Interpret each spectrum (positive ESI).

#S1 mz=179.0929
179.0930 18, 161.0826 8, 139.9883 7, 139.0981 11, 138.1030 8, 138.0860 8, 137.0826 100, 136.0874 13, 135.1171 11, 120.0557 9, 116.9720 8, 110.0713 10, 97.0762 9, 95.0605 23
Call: Ion C8H11N4O+, likely [M+H]+ of C8H10N4O; structure open. RT 7.2 min.
Peak assignments: 179.0930 = C8H11N4O+ precursor; 161.0826 = C8H9N4+ (loss of H2O); 137.0826 = C6H9N4+ (loss of C2H2O); 136.0874 = C7H10N3+ (loss of HNCO); 120.0557 = C6H6N3+ (loss of C2H5NO); 110.0713 = C5H8N3+ (loss of C3H3NO); 97.0762 = C5H9N2+ (loss of C3H2N2O); 95.0605 = C5H7N2+ (loss of C3H4N2O)

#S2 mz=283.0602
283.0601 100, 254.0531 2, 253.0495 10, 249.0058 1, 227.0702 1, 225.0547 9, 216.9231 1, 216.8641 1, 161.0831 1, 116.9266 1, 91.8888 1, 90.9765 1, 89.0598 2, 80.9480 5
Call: [M+H]+ of C16H10O5; a weak lead is Pseudobaptigenin, O=c1c(-c2ccc3c(c2)OCO3)coc2cc(O)ccc12 or something close to it. Class: Isoflavonoids. This scan alone may not settle the call. RT 4.0 min.
Peak assignments: 283.0601 = C16H11O5+ precursor; 253.0495 = C15H9O4+ (loss of CH2O); 227.0702 = C14H11O3+ (loss of C2O2); 225.0547 = C14H9O3+ (loss of C2H2O2)
Possible structures for C16H10O5 [M+H]+ (probability): Pseudobaptigenin, O=c1c(-c2ccc3c(c2)OCO3)coc2cc(O)ccc12: 27%; Dehydromaackiain, Oc1ccc2c(c1)OCc1c-2oc2cc3c(cc12)OCO3: 6%; 2-(1,3-benzodioxol-5-yl)-3-hydroxychromen-4-one, O=c1c(O)c(-c2ccc3c(c2)OCO3)oc2ccccc12: 3%; something else: 64%

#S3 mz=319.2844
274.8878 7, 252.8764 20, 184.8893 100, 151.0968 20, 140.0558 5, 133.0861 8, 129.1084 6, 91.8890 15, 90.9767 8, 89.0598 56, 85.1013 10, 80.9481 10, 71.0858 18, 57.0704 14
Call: The ion is C18H39O4+. Much of the strong signal is not assigned to this ion. RT 6.1 min.

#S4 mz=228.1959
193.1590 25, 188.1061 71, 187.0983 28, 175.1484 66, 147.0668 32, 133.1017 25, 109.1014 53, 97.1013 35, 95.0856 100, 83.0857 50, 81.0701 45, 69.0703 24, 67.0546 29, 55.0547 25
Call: Ion formula probably C13H26NO2+. RT 7.4 min.
Peak assignments: 193.1590 = C13H21O+ (loss of H2O + NH3); 175.1484 = C13H19+ (loss of 2 H2O + NH3); 133.1017 = C10H13+ (loss of C3H13NO2); 109.1014 = C8H13+ (loss of C5H13NO2); 97.1013 = C7H13+ (loss of C6H13NO2); 95.0856 = C7H11+ (loss of C6H15NO2); 83.0857 = C6H11+ (loss of C7H15NO2); 81.0701 = C6H9+ (loss of C7H17NO2); 69.0703 = C5H9+ (loss of C8H17NO2); 67.0546 = C5H7+ (loss of C8H19NO2); 55.0547 = C4H7+ (loss of C9H19NO2)

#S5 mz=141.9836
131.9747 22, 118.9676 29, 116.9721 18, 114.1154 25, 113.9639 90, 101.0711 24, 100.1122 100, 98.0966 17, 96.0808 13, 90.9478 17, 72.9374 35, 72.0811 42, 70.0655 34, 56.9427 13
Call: Unassigned. RT 6.1 min.

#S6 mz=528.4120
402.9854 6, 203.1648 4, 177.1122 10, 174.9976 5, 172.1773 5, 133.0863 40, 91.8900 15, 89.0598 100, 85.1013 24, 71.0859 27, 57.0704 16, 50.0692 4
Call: [M+NH4]+ of C26H54O9; a weak lead is CCCCCCCCCCOCCOCCOCCOCCOCCOCCOCCOCCO or something close to it. Class: Organooxygen compounds. RT 5.3 min.
Peak assignments: 203.1648 = C11H23O3+; 177.1122 = C8H17O4+; 133.0863 = C6H13O3+; 89.0598 = C4H9O2+; 85.1013 = C6H13+; 71.0859 = C5H11+; 57.0704 = C4H9+
Possible structures for C26H54O9 [M+NH4]+ (probability): CCCCCCCCCCOCCOCCOCCOCCOCCOCCOCCOCCO: 69%; something else: 31%

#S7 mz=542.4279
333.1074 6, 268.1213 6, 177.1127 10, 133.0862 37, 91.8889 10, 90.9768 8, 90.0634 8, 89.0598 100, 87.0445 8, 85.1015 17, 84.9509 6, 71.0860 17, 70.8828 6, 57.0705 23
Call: [M+NH4]+ of C27H56O9; a weak lead is CCCCCCCCCCCOCCOCCOCCOCCOCCOCCOCCOCCO or something close to it. Class: Organooxygen compounds. RT 5.7 min.
Peak assignments: 177.1127 = C8H17O4+; 133.0862 = C6H13O3+; 89.0598 = C4H9O2+; 87.0445 = C4H7O2+; 85.1015 = C6H13+; 71.0860 = C5H11+; 57.0705 = C4H9+
Possible structures for C27H56O9 [M+NH4]+ (probability): CCCCCCCCCCCOCCOCCOCCOCCOCCOCCOCCOCCO: 57%; something else: 43%

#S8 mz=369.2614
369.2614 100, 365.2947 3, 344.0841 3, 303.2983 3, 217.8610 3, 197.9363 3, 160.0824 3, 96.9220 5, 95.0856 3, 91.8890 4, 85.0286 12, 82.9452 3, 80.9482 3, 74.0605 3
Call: By mass alone: 95.0856 C7H11+, 85.0286 C4H5O2+, 74.0605 C3H8NO+. RT 4.4 min.

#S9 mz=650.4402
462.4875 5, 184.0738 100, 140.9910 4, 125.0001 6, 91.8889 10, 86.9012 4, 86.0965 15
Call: Tentatively the lipid PC 25:1;O (C33H65NO9P, [M]+). RT 6.2 min.
Peak assignments: 184.0738 = C5H15NO4P+; 125.0001 = C2H6O4P+; 86.0965 = C5H12N+

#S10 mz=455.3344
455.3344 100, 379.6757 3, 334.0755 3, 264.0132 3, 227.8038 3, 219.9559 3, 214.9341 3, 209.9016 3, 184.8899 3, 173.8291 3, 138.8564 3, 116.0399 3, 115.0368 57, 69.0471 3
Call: Ion formula probably C24H48NaO6+. RT 5.9 min.
Peak assignments: 455.3344 = C24H48NaO6+ precursor; 115.0368 = C3H8NaO3+

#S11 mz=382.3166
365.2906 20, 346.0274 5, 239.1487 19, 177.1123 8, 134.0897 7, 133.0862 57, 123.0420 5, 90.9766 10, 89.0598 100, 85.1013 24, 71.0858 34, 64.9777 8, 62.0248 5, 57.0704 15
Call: [M+NH4]+ of C19H40O6; a weak lead is 3,6,9,12,15-Pentaoxatetracosan-1-ol, CCCCCCCCCOCCOCCOCCOCCOCCO or something close to it. Class: Organooxygen compounds. RT 5.0 min.
Peak assignments: 365.2906 = C19H41O6+ (loss of NH3); 239.1487 = C10H23O6+ (loss of C9H21N); 177.1123 = C8H17O4+; 133.0862 = C6H13O3+; 89.0598 = C4H9O2+; 85.1013 = C6H13+; 71.0858 = C5H11+; 57.0704 = C4H9+
Possible structures for C19H40O6 [M+NH4]+ (probability): 3,6,9,12,15-Pentaoxatetracosan-1-ol, CCCCCCCCCOCCOCCOCCOCCOCCO: 37%; CCC(C)CCCCCOCCOCCOCCOCCOCCO: 7%; CCCCCCC(C)COCCOCCOCCOCCOCCO: 7%; CCCC(C)CCCCOCCOCCOCCOCCOCCO: 5%; CCCCCC(C)CCOCCOCCOCCOCCOCCO: 5%; something else: 39%

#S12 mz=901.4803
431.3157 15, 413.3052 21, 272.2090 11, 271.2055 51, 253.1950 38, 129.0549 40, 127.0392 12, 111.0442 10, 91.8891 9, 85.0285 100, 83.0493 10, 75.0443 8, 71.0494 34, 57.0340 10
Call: [M+H]+ of C45H72O18; a weak lead is CC1OC(OC2C(OC3CCC4(C)C(=CCC5C4CCC4(C)C5CC5OC6(CCC(CO)CO6)C(C)C54)C3)OC(CO)C(OC3OC(CO)C(O)C(O)C3O)C2O)C(O)C(O)C1O or something close to it. Class: Steroids and steroid derivatives. RT 4.0 min.
Peak assignments: 431.3157 = C27H43O4+; 413.3052 = C27H41O3+; 271.2055 = C19H27O+; 253.1950 = C19H25+; 129.0549 = C6H9O3+; 127.0392 = C6H7O3+; 111.0442 = C6H7O2+; 85.0285 = C4H5O2+; 83.0493 = C5H7O+; 75.0443 = C3H7O2+; 71.0494 = C4H7O+; 57.0340 = C3H5O+

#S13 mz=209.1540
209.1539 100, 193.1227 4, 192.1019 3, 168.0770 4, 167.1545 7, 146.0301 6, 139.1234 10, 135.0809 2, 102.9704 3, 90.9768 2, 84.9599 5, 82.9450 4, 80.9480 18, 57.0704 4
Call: The ion is C13H21O2+. This scan alone may not settle the call. RT 4.5 min.

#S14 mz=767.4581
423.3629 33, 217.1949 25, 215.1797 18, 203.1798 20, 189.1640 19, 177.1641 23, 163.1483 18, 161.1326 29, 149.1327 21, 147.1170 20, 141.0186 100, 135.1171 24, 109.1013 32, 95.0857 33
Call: [M+H]+ of C41H66O13; probably Soyasaponin IV, CC1(C)CC(O)C2(C)CCC3(C)C(=CCC4C5(C)CCC(OC6OC(C(=O)O)C(O)C(O)C6OC6OCC(O)C(O)C6O)C(C)(CO)C5CCC43C)C2C1 or a near isomer. Class: Prenol lipids. RT 4.4 min.
Peak assignments: 423.3629 = C30H47O+; 217.1949 = C16H25+; 215.1797 = C16H23+; 203.1798 = C15H23+; 189.1640 = C14H21+; 177.1641 = C13H21+; 163.1483 = C12H19+; 161.1326 = C12H17+; 149.1327 = C11H17+; 147.1170 = C11H15+; 141.0186 = C6H5O4+; 135.1171 = C10H15+; 109.1013 = C8H13+; 95.0857 = C7H11+
Possible structures for C41H66O13 [M+H]+ (probability): Soyasaponin IV, CC1(C)CC(O)C2(C)CCC3(C)C(=CCC4C5(C)CCC(OC6OC(C(=O)O)C(O)C(O)C6OC6OCC(O)C(O)C6O)C(C)(CO)C5CCC43C)C2C1: 17%; something else: 83%

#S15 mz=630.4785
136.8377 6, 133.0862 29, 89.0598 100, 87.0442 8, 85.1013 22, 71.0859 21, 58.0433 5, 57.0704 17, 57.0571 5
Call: [M+NH4]+ of C31H64O11; a weak lead is CCCCCCCCCCCOCCOCCOCCOCCOCCOCCOCCOCCOCCOCCO or something close to it. Class: Organooxygen compounds. RT 5.6 min.
Peak assignments: 133.0862 = C6H13O3+; 89.0598 = C4H9O2+; 87.0442 = C4H7O2+; 85.1013 = C6H13+; 71.0859 = C5H11+; 57.0704 = C4H9+
Possible structures for C31H64O11 [M+NH4]+ (probability): CCCCCCCCCCCOCCOCCOCCOCCOCCOCCOCCOCCOCCOCCO: 59%; something else: 41%

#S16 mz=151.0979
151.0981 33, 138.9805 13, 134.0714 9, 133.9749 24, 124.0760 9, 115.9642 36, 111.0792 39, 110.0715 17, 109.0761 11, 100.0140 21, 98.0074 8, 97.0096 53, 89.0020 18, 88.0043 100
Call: The ion is C7H11N4+. This scan alone may not settle the call. Much of the strong signal is not assigned to this ion. RT 8.3 min.

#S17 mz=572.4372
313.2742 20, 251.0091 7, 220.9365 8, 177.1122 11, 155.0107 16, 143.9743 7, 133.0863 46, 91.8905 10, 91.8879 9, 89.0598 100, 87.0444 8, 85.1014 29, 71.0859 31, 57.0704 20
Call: [M+NH4]+ of C28H58O10; a weak lead is CCCCCCCCCCOCCOCCOCCOCCOCCOCCOCCOCCOCCO or something close to it. Class: Organooxygen compounds. RT 5.4 min.
Peak assignments: 313.2742 = C19H37O3+; 177.1122 = C8H17O4+; 133.0863 = C6H13O3+; 89.0598 = C4H9O2+; 87.0444 = C4H7O2+; 85.1014 = C6H13+; 71.0859 = C5H11+; 57.0704 = C4H9+
Possible structures for C28H58O10 [M+NH4]+ (probability): CCCCCCCCCCOCCOCCOCCOCCOCCOCCOCCOCCOCCO: 50%; CC(C)CCCCCCCOCCOCCOCCOCCOCCOCCOCCOCCOCCO: 4%; something else: 46%

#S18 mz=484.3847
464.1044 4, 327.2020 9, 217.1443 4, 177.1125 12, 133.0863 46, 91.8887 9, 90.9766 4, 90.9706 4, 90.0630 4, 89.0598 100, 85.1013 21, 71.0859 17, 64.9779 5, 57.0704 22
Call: [M+NH4]+ of C24H50O8; a weak lead is CCCCCCCCCCOCCOCCOCCOCCOCCOCCOCCO or something close to it. Class: Organooxygen compounds. RT 5.4 min.
Peak assignments: 327.2020 = C14H31O8+ (loss of C10H23N); 177.1125 = C8H17O4+; 133.0863 = C6H13O3+; 89.0598 = C4H9O2+; 85.1013 = C6H13+; 71.0859 = C5H11+; 57.0704 = C4H9+
Possible structures for C24H50O8 [M+NH4]+ (probability): CCCCCCCCCCOCCOCCOCCOCCOCCOCCOCCO: 68%; something else: 32%

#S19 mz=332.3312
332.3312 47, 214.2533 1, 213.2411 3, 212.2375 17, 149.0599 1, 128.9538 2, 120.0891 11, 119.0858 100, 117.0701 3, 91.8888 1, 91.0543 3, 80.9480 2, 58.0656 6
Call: [M]+ of C23H42N; probably dodecyl-[(4-ethylphenyl)methyl]-dimethylazanium, CCCCCCCCCCCC[N+](C)(C)Cc1ccc(CC)cc1 or a near isomer. Class: Benzene and substituted derivatives. RT 5.3 min.
Peak assignments: 332.3312 = C23H42N+ precursor; 212.2375 = C14H30N+ (loss of C9H12); 119.0858 = C9H11+; 58.0656 = C3H8N+
Possible structures for C23H42N [M]+ (probability): dodecyl-[(4-ethylphenyl)methyl]-dimethylazanium, CCCCCCCCCCCC[N+](C)(C)Cc1ccc(CC)cc1: 72%; something else: 28%

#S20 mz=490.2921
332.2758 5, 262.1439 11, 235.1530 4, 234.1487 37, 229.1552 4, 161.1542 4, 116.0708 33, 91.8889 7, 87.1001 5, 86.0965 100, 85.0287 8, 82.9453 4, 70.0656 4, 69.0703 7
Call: Ion C26H40N3O6+, likely [M+H]+ of C26H39N3O6; structure open. Class: Carboxylic acids and derivatives. RT 4.1 min.
Peak assignments: 262.1439 = C15H20NO3+; 234.1487 = C14H20NO2+; 161.1542 = C9H21O2+; 116.0708 = C5H10NO2+; 86.0965 = C5H12N+; 85.0287 = C4H5O2+; 70.0656 = C4H8N+; 69.0703 = C5H9+

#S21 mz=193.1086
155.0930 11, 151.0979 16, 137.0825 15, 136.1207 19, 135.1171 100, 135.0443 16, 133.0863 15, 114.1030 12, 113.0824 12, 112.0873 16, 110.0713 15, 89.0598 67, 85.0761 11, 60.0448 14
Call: Losses from the precursor: C2H2O to 151.0979. By mass alone: 137.0825 C6H9N4+, 135.1171 C10H15+, 133.0863 C6H13O3+, 113.0824 C4H9N4+, 112.0873 C5H10N3+, 110.0713 C5H8N3+, 89.0598 C4H9O2+, 85.0761 C4H9N2+, 60.0448 C2H6NO+. RT 7.2 min.

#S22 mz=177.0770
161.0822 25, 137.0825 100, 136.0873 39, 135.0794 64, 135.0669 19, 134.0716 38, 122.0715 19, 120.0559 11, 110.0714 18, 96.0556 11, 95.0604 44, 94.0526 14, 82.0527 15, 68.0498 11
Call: Ion formula probably C8H9N4O+. RT 7.3 min.
Peak assignments: 135.0794 = C7H9N3+•; 135.0669 = C6H7N4+ (loss of C2H2O); 134.0716 = C7H8N3+ (loss of HNCO); 122.0715 = C6H8N3+ (loss of C2HNO); 120.0559 = C6H6N3+ (loss of C2H3NO); 110.0714 = C5H8N3+ (loss of C3HNO); 96.0556 = C4H6N3+ (loss of C4H3NO); 95.0604 = C5H7N2+ (loss of C3H2N2O); 94.0526 = C5H6N2+•; 68.0498 = C4H6N+ (loss of C4H3N3O)

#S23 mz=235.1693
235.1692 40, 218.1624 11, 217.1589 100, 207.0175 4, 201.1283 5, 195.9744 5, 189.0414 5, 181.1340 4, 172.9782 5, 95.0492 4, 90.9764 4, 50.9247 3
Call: [M+H]+ of C15H22O2; a weak lead is Valerenic acid, CC(=CC1CCC(C)C2CCC(C)=C12)C(=O)O or something close to it. This scan alone may not settle the call. RT 4.3 min.
Peak assignments: 235.1692 = C15H23O2+ precursor; 217.1589 = C15H21O+ (loss of H2O); 201.1283 = C14H17O+ (loss of CH6O); 95.0492 = C6H7O+ (loss of C9H16O)
Possible structures for C15H22O2 [M+H]+ (probability): Valerenic acid, CC(=CC1CCC(C)C2CCC(C)=C12)C(=O)O: 39%; something else: 61%

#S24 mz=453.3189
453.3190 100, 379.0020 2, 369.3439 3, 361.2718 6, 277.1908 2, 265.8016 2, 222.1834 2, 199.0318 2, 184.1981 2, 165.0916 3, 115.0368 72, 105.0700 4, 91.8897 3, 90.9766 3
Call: Ion C24H46NaO6+, likely [M+Na]+ of C24H46O6; structure open. This scan alone may not settle the call. RT 5.5 min.
Peak assignments: 453.3190 = C24H46NaO6+ precursor; 361.2718 = C21H38NaO3+ (loss of C3H8O3); 115.0368 = C3H8NaO3+; 105.0700 = C8H9+

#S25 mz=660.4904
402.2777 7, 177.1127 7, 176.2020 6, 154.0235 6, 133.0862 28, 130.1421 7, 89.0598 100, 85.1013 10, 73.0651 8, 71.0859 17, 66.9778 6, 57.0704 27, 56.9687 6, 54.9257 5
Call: [M+NH4]+ of C32H66O12; a weak lead is CCCCCCCCCCOCCOCCOCCOCCOCCOCCOCCOCCOCCOCCOCCO or something close to it. Class: Organooxygen compounds. RT 5.3 min.
Peak assignments: 177.1127 = C8H17O4+; 133.0862 = C6H13O3+; 89.0598 = C4H9O2+; 85.1013 = C6H13+; 73.0651 = C4H9O+; 71.0859 = C5H11+; 57.0704 = C4H9+
Possible structures for C32H66O12 [M+NH4]+ (probability): CCCCCCCCCCOCCOCCOCCOCCOCCOCCOCCOCCOCCOCCOCCO: 58%; something else: 42%

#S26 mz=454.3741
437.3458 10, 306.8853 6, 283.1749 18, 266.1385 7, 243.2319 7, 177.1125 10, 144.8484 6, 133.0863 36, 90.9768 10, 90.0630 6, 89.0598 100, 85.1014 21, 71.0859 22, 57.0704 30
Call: [M+NH4]+ of C23H48O7; a weak lead is CCCCCCCCCCCOCCOCCOCCOCCOCCOCCO or something close to it. Class: Organooxygen compounds. RT 5.7 min.
Peak assignments: 283.1749 = C12H27O7+ (loss of C11H25N); 243.2319 = C15H31O2+; 177.1125 = C8H17O4+; 133.0863 = C6H13O3+; 89.0598 = C4H9O2+; 85.1014 = C6H13+; 71.0859 = C5H11+; 57.0704 = C4H9+
Possible structures for C23H48O7 [M+NH4]+ (probability): CCCCCCCCCCCOCCOCCOCCOCCOCCOCCO: 64%; something else: 36%

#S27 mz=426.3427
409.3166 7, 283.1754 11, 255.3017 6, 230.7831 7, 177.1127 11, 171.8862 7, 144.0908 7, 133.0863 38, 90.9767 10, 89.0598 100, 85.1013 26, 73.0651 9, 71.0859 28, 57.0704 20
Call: [M+NH4]+ of C21H44O7; a weak lead is CCCCCCCCCOCCOCCOCCOCCOCCOCCO or something close to it. Class: Organooxygen compounds. RT 5.1 min.
Peak assignments: 409.3166 = C21H45O7+ (loss of NH3); 283.1754 = C12H27O7+ (loss of C9H21N); 177.1127 = C8H17O4+; 133.0863 = C6H13O3+; 89.0598 = C4H9O2+; 85.1013 = C6H13+; 73.0651 = C4H9O+; 71.0859 = C5H11+; 57.0704 = C4H9+
Possible structures for C21H44O7 [M+NH4]+ (probability): CCCCCCCCCOCCOCCOCCOCCOCCOCCO: 37%; CC(C)CCCCCCOCCOCCOCCOCCOCCOCCO (in silico): 4%; something else: 59%

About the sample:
Organism or sample type: Mus musculus
MS platform: Q Exactive
Material: feces
Treatment: mono-colonized with Fusicatenibacter saccharivorans
Title: Mono-Colonized GF Reporter Mice
Keywords: Germ-free, Mouse
